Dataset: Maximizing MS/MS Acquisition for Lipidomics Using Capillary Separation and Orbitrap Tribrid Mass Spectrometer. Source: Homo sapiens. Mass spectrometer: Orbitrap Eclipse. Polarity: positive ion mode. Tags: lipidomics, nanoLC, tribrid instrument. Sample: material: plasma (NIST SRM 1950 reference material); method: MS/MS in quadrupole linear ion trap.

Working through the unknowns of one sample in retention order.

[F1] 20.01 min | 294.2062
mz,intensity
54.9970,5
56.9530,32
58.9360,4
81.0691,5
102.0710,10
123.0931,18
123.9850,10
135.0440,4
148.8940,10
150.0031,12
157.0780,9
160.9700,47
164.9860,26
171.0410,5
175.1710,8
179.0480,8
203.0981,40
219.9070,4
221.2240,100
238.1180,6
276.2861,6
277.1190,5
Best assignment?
Tentative composition C17H28NO3+. Much of the strong signal is not assigned to this ion.

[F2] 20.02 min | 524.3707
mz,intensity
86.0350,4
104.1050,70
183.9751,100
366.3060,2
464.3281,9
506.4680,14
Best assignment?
Ion formula C26H55NO7P+; adduct and structure open. A better scan would help confirm this.

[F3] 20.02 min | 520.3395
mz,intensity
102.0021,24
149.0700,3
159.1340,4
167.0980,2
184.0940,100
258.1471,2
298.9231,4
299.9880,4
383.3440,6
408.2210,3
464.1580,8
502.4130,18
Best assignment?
Tentative composition C26H51NO7P+. A better scan would help confirm this.

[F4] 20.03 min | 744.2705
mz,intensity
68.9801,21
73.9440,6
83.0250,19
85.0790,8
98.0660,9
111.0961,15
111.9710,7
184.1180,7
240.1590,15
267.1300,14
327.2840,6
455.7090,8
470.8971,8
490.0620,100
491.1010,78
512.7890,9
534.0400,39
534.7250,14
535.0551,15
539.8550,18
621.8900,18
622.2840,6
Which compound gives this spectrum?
Tentative composition C33H46NO18+. A better scan would help confirm this.

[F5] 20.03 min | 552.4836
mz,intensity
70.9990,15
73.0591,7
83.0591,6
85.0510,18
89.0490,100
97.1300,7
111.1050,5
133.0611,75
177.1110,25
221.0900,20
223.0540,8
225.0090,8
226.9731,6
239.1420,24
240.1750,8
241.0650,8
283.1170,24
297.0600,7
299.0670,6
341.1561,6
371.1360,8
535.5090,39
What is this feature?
Ion formula C30H66NO7+; adduct and structure open. A better scan would help confirm this. Much of the strong signal is not assigned to this ion.

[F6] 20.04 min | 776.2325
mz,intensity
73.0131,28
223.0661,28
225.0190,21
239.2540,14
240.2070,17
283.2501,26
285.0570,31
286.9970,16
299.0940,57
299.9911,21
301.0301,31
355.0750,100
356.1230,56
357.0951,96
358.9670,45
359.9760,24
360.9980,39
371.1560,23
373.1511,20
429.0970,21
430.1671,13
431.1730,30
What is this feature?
Likely siloxane background ion. A better scan would help confirm this. Confidence 0.93.

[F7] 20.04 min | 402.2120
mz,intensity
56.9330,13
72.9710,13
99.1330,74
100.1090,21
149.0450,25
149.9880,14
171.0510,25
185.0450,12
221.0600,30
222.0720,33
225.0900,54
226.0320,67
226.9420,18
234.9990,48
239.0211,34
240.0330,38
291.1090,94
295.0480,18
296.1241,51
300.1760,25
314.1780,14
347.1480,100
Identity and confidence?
Likely siloxane background ion. A better scan would help confirm this. Confidence 0.93.

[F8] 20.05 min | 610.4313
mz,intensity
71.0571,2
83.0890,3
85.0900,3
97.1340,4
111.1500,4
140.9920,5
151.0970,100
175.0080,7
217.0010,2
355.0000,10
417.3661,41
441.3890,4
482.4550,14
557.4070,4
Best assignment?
Tentative composition C34H60NO8+. A better scan would help confirm this. Confidence 0.80.

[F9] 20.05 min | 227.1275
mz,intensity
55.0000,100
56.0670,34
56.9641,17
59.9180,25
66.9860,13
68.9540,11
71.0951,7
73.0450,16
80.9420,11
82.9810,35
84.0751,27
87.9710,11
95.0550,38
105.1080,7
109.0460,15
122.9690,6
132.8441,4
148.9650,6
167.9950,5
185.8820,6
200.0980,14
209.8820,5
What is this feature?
Ion formula C12H19O4+; adduct and structure open. A better scan would help confirm this. Much of the strong signal is not assigned to this ion.

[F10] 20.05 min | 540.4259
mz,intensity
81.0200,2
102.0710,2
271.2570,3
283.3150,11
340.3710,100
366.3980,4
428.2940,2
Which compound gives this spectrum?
Ion formula C31H58NO6+; adduct and structure open. A better scan would help confirm this.

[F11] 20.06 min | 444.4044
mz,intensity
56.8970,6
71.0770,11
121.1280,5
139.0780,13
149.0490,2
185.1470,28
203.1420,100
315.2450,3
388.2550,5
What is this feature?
Tentative composition C26H54NO4+. Confidence 0.71.

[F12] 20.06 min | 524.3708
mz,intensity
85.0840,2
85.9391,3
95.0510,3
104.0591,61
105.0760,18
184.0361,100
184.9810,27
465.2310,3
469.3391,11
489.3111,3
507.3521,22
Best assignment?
Tentative composition C26H55NO7P+.

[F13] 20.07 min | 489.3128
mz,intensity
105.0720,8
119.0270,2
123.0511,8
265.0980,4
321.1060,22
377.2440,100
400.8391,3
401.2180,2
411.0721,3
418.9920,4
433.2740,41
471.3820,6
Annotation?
Ion formula C29H46O4P+; adduct and structure open. A better scan would help confirm this.

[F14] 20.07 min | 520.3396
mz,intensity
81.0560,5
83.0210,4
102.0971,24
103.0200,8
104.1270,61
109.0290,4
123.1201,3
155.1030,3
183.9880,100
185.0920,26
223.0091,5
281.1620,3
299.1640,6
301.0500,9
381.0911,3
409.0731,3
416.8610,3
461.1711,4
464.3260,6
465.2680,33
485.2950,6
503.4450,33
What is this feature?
Tentative composition C26H51NO7P+. Much of the strong signal is not assigned to this ion.

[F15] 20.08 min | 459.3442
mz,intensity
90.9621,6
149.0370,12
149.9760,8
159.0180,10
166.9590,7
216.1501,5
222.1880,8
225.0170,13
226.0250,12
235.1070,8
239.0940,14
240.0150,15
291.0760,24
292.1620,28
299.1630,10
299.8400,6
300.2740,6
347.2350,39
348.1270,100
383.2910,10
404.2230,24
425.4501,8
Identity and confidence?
Likely siloxane background ion. A better scan would help confirm this. Confidence 0.93.

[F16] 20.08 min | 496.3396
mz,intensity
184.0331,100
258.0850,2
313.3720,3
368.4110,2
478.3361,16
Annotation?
Ion formula C24H51NO7P+; adduct and structure open. A better scan would help confirm this. Much of the strong signal is not assigned to this ion.

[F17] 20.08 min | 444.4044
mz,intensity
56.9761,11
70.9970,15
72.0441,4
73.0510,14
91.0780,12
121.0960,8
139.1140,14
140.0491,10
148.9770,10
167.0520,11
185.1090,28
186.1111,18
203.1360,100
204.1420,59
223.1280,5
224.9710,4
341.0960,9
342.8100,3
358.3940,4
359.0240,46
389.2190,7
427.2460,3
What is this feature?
Tentative composition C26H54NO4+. Much of the strong signal is not assigned to this ion.

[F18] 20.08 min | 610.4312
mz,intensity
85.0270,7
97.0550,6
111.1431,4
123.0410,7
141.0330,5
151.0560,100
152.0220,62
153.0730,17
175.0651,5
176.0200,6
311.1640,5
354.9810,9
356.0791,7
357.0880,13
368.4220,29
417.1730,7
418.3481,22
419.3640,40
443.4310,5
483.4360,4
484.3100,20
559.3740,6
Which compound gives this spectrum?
Ion formula C34H60NO8+; adduct and structure open. A better scan would help confirm this. Much of the strong signal is not assigned to this ion.

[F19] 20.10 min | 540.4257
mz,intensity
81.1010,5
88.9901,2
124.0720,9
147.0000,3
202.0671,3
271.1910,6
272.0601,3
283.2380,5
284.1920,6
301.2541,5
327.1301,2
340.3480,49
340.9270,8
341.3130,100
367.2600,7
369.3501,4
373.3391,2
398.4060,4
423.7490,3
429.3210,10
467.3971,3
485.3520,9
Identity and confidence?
Ion formula C31H58NO6+; adduct and structure open. A better scan would help confirm this.

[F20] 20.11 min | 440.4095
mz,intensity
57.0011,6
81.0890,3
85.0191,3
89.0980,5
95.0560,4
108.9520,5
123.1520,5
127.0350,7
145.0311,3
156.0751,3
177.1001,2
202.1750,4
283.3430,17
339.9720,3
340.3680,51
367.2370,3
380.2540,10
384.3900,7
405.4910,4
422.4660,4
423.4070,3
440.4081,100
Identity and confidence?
Tentative composition C27H54NO3+.

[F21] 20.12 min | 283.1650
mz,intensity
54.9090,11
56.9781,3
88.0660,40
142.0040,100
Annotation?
Tentative composition C14H23N2O4+. A better scan would help confirm this. Confidence 0.73.
Ranked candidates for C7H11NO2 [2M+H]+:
1-morpholin-4-ylprop-2-en-1-one, C=CC(=O)N1CCOCC1 0.24
something else 0.76

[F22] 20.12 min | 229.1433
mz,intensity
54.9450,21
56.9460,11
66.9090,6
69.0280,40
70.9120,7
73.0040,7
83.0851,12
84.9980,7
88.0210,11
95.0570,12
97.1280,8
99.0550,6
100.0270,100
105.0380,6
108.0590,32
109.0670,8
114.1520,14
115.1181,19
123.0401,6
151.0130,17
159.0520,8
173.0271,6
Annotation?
Neutral losses: C6H10O4 to 83.0851. Tentative composition C12H21O4+. This ion alone may not settle the call. Much of the strong signal is not assigned to this ion.
